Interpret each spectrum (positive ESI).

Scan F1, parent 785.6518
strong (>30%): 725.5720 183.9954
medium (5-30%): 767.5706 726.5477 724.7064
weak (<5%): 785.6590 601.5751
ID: Best ion formula, uncertain: C45H90N2O6P+. A better scan would help confirm this. It comes off at 22.5 min.

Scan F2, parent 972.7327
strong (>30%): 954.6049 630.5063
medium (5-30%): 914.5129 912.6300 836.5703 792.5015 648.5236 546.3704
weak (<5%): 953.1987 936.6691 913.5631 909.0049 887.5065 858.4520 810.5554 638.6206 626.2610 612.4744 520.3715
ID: Ion formula C54H102NO13+; adduct and structure open. A better scan would help confirm this. Much of the strong signal is not assigned to this ion. It comes off at 23.0 min.

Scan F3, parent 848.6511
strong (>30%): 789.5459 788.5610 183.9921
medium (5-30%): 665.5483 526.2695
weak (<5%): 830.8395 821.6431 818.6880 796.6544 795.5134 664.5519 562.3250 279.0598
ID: Best ion formula, uncertain: C50H91NO7P+. A better scan would help confirm this. Much of the strong signal is not assigned to this ion. It comes off at 22.8 min.

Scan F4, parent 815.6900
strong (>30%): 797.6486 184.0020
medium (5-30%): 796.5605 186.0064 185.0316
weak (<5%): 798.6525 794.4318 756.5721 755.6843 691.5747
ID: Best ion formula, uncertain: C47H94N2O6P+. What was isolated is the M+2 isotope of that ion. It comes off at 23.0 min.

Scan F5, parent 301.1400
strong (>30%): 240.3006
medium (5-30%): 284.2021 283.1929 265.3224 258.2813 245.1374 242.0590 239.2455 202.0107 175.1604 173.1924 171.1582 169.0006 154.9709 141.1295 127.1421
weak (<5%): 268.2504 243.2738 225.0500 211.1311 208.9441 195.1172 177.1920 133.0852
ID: Ion formula C16H22NaO4+; adduct and structure open. Another ion of the same compound would help confirm this. It comes off at 22.9 min.

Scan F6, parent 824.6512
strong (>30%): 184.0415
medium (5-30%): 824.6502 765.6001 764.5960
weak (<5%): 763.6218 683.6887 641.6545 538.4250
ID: Best ion formula, uncertain: C48H91NO7P+. A better scan would help confirm this. Much of the strong signal is not assigned to this ion. It comes off at 22.9 min.

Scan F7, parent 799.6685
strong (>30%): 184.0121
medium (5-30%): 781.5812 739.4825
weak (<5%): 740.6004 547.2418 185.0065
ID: Best ion formula, uncertain: C46H92N2O6P+. A better scan would help confirm this. It comes off at 23.0 min.

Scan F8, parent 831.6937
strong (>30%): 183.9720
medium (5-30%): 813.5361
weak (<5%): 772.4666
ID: Best ion formula, uncertain: C47H96N2O7P+. A better scan would help confirm this. Much of the strong signal is not assigned to this ion. It comes off at 22.5 min.

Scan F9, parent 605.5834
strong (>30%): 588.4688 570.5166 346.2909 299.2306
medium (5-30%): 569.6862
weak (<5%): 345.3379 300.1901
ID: Likely inorganic or metal-containing ion. A better scan would help confirm this. Confidence 0.78. It comes off at 22.6 min.

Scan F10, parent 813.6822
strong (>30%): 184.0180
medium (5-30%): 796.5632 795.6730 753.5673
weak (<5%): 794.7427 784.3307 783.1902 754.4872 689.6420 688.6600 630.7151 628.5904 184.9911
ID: Best ion formula, uncertain: C47H94N2O6P+. It comes off at 22.8 min.

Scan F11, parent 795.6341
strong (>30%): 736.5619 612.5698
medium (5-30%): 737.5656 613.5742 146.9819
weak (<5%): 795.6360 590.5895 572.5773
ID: Ion C44H89N2NaO6P+, likely [M+Na]+ of C44H89N2O6P; structure open. Confidence 0.78. It comes off at 22.7 min.
Fragment ions: 795.6360 C44H89N2NaO6P+ (precursor); 736.5619 C41H80NNaO6P+; 146.9819 C2H5NaO4P+

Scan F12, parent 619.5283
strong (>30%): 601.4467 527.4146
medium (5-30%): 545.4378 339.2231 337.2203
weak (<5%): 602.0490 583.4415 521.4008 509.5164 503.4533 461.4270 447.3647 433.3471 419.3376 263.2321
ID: Ion formula C39H71O5+; adduct and structure open. A better scan would help confirm this. Much of the strong signal is not assigned to this ion. It comes off at 22.5 min.

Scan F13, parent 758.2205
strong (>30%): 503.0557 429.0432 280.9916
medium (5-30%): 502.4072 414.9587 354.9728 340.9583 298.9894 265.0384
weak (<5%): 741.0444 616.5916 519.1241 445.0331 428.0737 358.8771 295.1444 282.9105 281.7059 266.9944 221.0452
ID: Likely siloxane background ion. A better scan would help confirm this. Confidence 0.93. It comes off at 22.7 min.

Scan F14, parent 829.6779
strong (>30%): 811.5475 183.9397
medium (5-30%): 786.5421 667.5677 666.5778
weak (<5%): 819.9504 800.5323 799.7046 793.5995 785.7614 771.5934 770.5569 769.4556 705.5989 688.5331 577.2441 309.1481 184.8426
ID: Best ion formula, uncertain: C47H94N2O7P+. A better scan would help confirm this. Much of the strong signal is not assigned to this ion. It comes off at 22.8 min.

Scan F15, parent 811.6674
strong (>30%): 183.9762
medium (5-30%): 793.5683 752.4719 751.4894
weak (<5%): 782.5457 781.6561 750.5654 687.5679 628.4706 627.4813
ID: Best ion formula, uncertain: C47H92N2O6P+. A better scan would help confirm this. It comes off at 22.6 min.

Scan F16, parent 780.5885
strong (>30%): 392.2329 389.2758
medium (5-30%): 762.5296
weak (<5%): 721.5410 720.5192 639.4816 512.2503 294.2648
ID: Best ion formula, uncertain: C45H83NO7P+. A better scan would help confirm this. Confidence 0.80. It comes off at 22.7 min.
Fragment ions: 392.2329 C22H35NO3P+

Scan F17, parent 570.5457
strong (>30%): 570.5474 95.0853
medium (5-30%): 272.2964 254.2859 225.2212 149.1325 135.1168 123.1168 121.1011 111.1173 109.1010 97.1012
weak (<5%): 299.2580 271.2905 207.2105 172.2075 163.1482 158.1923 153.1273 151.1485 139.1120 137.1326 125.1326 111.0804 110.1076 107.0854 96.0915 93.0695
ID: Candidate ion formulas, none certain: C35H72NO4+, score 0.58. If C35H72NO4+: peaks explained: 299.2580 C18H35O3+, 225.2212 C15H29O+, 207.2105 C15H27+, 163.1482 C12H19+, 153.1273 C10H17O+, 151.1485 C11H19+, 149.1325 C11H17+, 139.1120 C9H15O+, 137.1326 C10H17+, 135.1168 C10H15+, 125.1326 C9H17+, 123.1168 C9H15+, 121.1011 C9H13+, 111.1173 C8H15+, 111.0804 C7H11O+, 109.1010 C8H13+, 107.0854 C8H11+, 97.1012 C7H13+, 95.0853 C7H11+, 93.0695 C7H9+. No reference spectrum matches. It comes off at 22.6 min.

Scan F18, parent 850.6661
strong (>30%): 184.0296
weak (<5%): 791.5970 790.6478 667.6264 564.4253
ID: Best ion formula, uncertain: C50H93NO7P+. A better scan would help confirm this. It comes off at 22.9 min.

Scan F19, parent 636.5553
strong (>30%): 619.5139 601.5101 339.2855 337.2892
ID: Ion formula C39H74NO5+; adduct and structure open. A better scan would help confirm this. It comes off at 22.5 min.

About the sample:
Organism: Homo sapiens
MS platform: LTQ Velos ETD
Study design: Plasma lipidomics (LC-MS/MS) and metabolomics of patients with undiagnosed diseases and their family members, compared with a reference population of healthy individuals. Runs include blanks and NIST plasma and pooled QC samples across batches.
Sample: method: LC-MS/MS lipidomics, positive mode; clinical group: undiagnosed disease network participant (proband or relative); material: blood plasma
Study: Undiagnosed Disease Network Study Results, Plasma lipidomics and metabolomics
